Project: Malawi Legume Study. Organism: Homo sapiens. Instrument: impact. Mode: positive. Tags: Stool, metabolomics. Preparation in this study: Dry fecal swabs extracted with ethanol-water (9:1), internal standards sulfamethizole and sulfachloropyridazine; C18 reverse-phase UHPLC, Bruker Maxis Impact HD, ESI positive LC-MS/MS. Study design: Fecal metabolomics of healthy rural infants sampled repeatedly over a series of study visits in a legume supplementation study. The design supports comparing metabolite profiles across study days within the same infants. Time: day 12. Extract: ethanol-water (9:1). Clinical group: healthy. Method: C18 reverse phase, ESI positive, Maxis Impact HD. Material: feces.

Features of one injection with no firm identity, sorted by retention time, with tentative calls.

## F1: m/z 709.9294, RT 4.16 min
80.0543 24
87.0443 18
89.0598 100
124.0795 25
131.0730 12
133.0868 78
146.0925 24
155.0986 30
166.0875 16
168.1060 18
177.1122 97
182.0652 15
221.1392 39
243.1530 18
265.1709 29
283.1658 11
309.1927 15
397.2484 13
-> Low-mass fragments fit 89.0598 C4H9O2+, 87.0443 C4H7O2+. Possible markers: 89.0598 (polyethylene glycol unit). No confident formula. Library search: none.

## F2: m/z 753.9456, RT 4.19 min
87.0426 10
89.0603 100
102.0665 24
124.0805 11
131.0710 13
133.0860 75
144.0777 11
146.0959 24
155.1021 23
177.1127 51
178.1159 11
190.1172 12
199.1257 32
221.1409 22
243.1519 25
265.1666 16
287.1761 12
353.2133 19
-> Low-mass fragments fit 146.0959 C10H12N+, 89.0603 C4H9O2+. Possible markers: 89.0603 (polyethylene glycol unit). No confident formula. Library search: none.

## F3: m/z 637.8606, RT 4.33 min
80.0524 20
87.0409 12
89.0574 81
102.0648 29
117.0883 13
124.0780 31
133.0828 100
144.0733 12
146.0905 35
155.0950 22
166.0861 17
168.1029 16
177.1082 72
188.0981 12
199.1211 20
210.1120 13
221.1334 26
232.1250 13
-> Low-mass fragments fit 168.1029 C9H14NO2+, 102.0648 C3H8N3O+. No confident formula. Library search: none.
